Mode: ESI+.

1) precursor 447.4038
55.055 0.16 <C4H7+>
57.071 0.66 <C4H9+>
69.070 0.07 <C5H9+>
71.082 0.06
71.086 0.46 <C5H11+>
73.065 0.12 <C4H9O+>
83.086 0.08 <C6H11+>
85.101 0.22 <C6H13+>
89.060 1.00
101.096 0.11 <C6H13O+>
109.101 0.06 <C8H13+>
123.117 0.07 <C9H15+>
133.086 0.12
145.121 0.09
Call: Ion C26H55O5+, likely [M+H]+ of C26H54O5; structure open. Estimated probability 0.73. Retention 6.7 min.
Ranked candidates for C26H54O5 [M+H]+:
- 2-[2-[2-(2-octadecoxyethoxy)ethoxy]ethoxy]ethanol, CCCCCCCCCCCCCCCCCCOCCOCCOCCOCCO (0.39)
- 2-[2-(2-methoxy-3-octadecoxypropoxy)ethoxy]ethanol, CCCCCCCCCCCCCCCCCCOCC(COCCOCCO)OC (0.05)
- CCCCCCCCCCCCCCOCCOCCOCCOC(C)(C)C(C)(C)O (0.03)
- none of these (0.53)

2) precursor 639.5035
55.055 0.12 <C4H7+>
57.071 0.67 <C4H9+>
71.086 0.37 <C5H11+>
73.065 0.18 <C4H9O+>
74.097 0.04
83.086 0.08 <C6H11+>
85.102 0.23 <C6H13+>
87.044 0.06 <C4H7O2+>
89.060 1.00
101.096 0.20 <C6H13O+>
117.091 0.11 <C6H13O2+>
133.086 0.13
145.122 0.07 <C8H17O2+>
177.112 0.04
Call: Tentatively CCCCCCCCCCCCCCCCOCCOCCOCCOCCOCCOCCOCCOCCOCCO or a related isomer (C34H70O10, [M+H]+). Likely class: Organooxygen compounds. Estimated probability 0.51. Retention 6.3 min.
Ranked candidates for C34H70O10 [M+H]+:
- CCCCCCCCCCCCCCCCOCCOCCOCCOCCOCCOCCOCCOCCOCCO (0.51)
- none of these (0.49)

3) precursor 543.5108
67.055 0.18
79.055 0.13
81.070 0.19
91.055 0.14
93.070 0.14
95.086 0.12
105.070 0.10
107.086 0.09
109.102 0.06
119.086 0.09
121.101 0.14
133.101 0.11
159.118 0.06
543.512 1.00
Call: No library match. Ranked ion formulas (unconfirmed): C35H68NaO2+ (score 0.16, explains 79%); C32H67N2O4+ (score 0.08, explains 79%). Fragments with one fitting formula: 133.101 C10H13+, 121.101 C9H13+, 119.086 C9H11+, 109.102 C8H13+, 107.086 C8H11+, 105.070 C8H9+, 95.086 C7H11+, 93.070 C7H9+, 91.055 C7H7+, 81.070 C6H9+, 79.055 C6H7+, 67.055 C5H7+. Retention 8.1 min.

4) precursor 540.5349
55.968 0.06
57.071 0.12 <C4H9+>
74.097 1.00
81.969 0.05
175.936 0.07
317.953 0.07
446.889 0.07
520.660 0.06
531.507 0.07
Call: Ion formula probably C34H70NO3+. Estimated probability 0.86. Retention 6.7 min.

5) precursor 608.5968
57.070 0.11 <C4H9+>
74.097 1.00 <C4H12N+>
121.060 0.05
162.000 0.06
Call: Ion formula probably C39H78NO3+. Estimated probability 0.64. Retention 6.9 min.

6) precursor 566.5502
54.007 0.04
57.070 0.14 <C4H9+>
74.097 1.00 <C4H12N+>
109.102 0.04 <C8H13+>
174.083 0.05
215.944 0.05
217.824 0.32
217.858 0.19
303.316 0.06
Call: Ion formula probably C36H72NO3+. Estimated probability 0.86. Retention 6.8 min.

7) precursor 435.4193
67.055 0.86 <C5H7+>
69.071 0.56 <C5H9+>
79.055 0.59 <C6H7+>
81.070 0.92 <C6H9+>
83.086 0.39 <C6H11+>
85.065 0.32 <C5H9O+>
91.055 0.28 <C7H7+>
93.070 0.64 <C7H9+>
95.086 0.88 <C7H11+>
97.102 0.29 <C7H13+>
107.086 0.41 <C8H11+>
109.101 1.00 <C8H13+>
121.101 0.31 <C9H13+>
123.117 0.39 <C9H15+>
Call: Ion C29H55O2+, likely [M+H]+ of C29H54O2; structure open. Estimated probability 0.72. Retention 6.8 min.

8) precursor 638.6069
57.071 0.10 <C4H9+>
74.097 1.00
124.106 0.05
179.111 0.04
223.977 0.09
224.001 0.14
544.515 0.05
Call: Ion formula probably C40H80NO4+. Estimated probability 0.72. Retention 6.9 min.

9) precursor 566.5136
57.071 0.11 <C4H9+>
74.097 1.00 <C4H12N+>
78.059 0.03
89.060 0.03
95.086 0.03
218.794 0.30
218.980 0.04
228.245 0.03
311.294 0.39
426.179 0.03
475.665 0.03
562.480 0.03
Call: Ion formula probably C35H68NO4+. Estimated probability 0.69. Retention 6.4 min.

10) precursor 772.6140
55.055 0.14 <C4H7+>
57.071 0.54 <C4H9+>
71.086 0.41 <C5H11+>
73.065 0.18 <C4H9O+>
83.086 0.09 <C6H11+>
85.102 0.19 <C6H13+>
87.044 0.06 <C4H7O2+>
89.060 1.00 <C4H9O2+>
101.096 0.19 <C6H13O+>
117.091 0.13 <C6H13O2+>
133.086 0.14 <C6H13O3+>
145.122 0.15 <C8H17O2+>
177.112 0.07 <C8H17O4+>
303.319 0.06
Call: Tentatively CCCCCCCCCCCCCCCCCCOCCOCCOCCOCCOCCOCCOCCOCCOCCOCCOCCO or a related isomer (C40H82O12, [M+NH4]+). Likely class: Organooxygen compounds. Estimated probability 0.58. Retention 6.5 min.
Ranked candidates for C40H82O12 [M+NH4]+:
- CCCCCCCCCCCCCCCCCCOCCOCCOCCOCCOCCOCCOCCOCCOCCOCCOCCO (0.58)
- none of these (0.42)

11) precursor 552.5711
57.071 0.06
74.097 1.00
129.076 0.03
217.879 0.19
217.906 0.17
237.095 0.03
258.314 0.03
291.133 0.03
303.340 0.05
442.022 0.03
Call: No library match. Ranked ion formulas (unconfirmed): C36H74NO2+ (score 0.41, explains 32%). Fragments with one fitting formula: 74.097 C4H12N+. Retention 7.4 min.

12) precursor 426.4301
57.071 0.12 <C4H9+>
74.097 1.00 <C4H12N+>
100.059 0.03
303.329 0.04
389.035 0.04
Call: Ion formula probably C27H56NO2+. Estimated probability 0.84. Retention 6.3 min.
Ranked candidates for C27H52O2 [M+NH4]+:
- nonyl (Z)-octadec-9-enoate, CCCCCCCCC=CCCCCCCCC(=O)OCCCCCCCCC (0.11)
- 6-methylheptyl 9-methyl-2-(6-methylheptyl)dec-2-enoate, CC(C)CCCCCC=C(CCCCCC(C)C)C(=O)OCCCCCC(C)C (0.04)
- none of these (0.85)

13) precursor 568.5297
56.889 0.03
57.070 0.11 <C4H9+>
74.097 1.00 <C4H12N+>
89.060 0.06
213.812 0.04
218.154 0.38 <C14H20NO+>
303.333 0.05
320.850 0.04
546.885 0.04
Call: Ion formula probably C35H70NO4+. Estimated probability 0.89. Retention 6.5 min.

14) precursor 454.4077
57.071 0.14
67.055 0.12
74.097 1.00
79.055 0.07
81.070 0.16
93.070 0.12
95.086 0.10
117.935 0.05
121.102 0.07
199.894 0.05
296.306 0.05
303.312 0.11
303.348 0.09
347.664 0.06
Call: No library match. Formula: undetermined. Fragments with one fitting formula: 121.102 C9H13+, 95.086 C7H11+, 93.070 C7H9+, 81.070 C6H9+, 79.055 C6H7+, 67.055 C5H7+. Retention 6.5 min.

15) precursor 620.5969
57.071 0.10 <C4H9+>
59.999 0.05
74.097 1.00
89.052 0.05
180.986 0.07
316.075 0.05
504.441 0.05
Call: Ion formula probably C40H78NO3+. A better scan would help confirm this. Estimated probability 0.70. Retention 7.3 min.

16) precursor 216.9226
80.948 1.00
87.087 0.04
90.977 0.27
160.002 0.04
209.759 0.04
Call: Likely inorganic or metal-containing ion. Estimated probability 0.65. Retention 8.2 min.

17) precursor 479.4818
55.055 0.18 <C4H7+>
57.071 0.26 <C4H9+>
69.070 1.00 <C5H9+>
71.086 0.21 <C5H11+>
81.070 0.16 <C6H9+>
83.086 0.55 <C6H11+>
85.102 0.15 <C6H13+>
95.086 0.36 <C7H11+>
97.102 0.38 <C7H13+>
109.101 0.45 <C8H13+>
111.117 0.35 <C8H15+>
123.117 0.30 <C9H15+>
137.132 0.13 <C10H17+>
151.148 0.13 <C11H19+>
Call: Tentatively the lipid FA 32:1 (C32H62O2, [M+H]+). Estimated probability 0.65. Retention 7.3 min.

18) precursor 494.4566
57.071 0.12 <C4H9+>
69.070 0.03
74.097 1.00 <C4H12N+>
85.101 0.03
95.085 0.03
100.130 0.03
220.237 0.17
234.902 0.03
250.271 0.03
303.330 0.04
Call: Ion formula probably C31H60NO3+. Estimated probability 0.69. Retention 6.3 min.

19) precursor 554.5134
53.919 0.02
57.071 0.12 <C4H9+>
69.071 0.02
74.097 1.00
84.902 0.03
89.956 0.02
109.101 0.04
116.062 0.02
218.039 0.12
218.066 0.15
303.332 0.05
529.597 0.02
530.617 0.03
Call: Ion formula probably C34H68NO4+. Estimated probability 0.56. Retention 6.4 min.

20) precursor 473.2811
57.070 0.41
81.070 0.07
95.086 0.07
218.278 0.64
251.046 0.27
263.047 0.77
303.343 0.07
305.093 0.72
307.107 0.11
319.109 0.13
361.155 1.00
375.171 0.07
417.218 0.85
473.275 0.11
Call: Ion C28H42O4P+, likely [M+H]+ of C28H41O4P; structure open. Retention 6.3 min.

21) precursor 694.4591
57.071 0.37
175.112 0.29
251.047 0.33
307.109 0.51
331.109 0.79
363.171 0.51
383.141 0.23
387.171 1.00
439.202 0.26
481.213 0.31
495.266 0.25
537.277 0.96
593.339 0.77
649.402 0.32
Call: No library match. Formula: undetermined. Losses from the precursor: C2H7N to 649.402. Retention 7.1 min.

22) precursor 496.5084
51.959 0.05
51.992 0.06
57.070 0.20 <C4H9+>
74.097 1.00
147.049 0.07
303.329 0.13
411.700 0.06
411.785 0.06
456.130 0.06
Call: Ion formula probably C32H66NO2+. Estimated probability 0.72. Retention 6.7 min.

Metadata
Organisms in the study include: Botrytis cinerea, Bacillus subtilis
Mass spectrometer: Q Exactive HF
Method: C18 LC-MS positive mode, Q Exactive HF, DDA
Title: Botrytis-Bacillus - Interaction
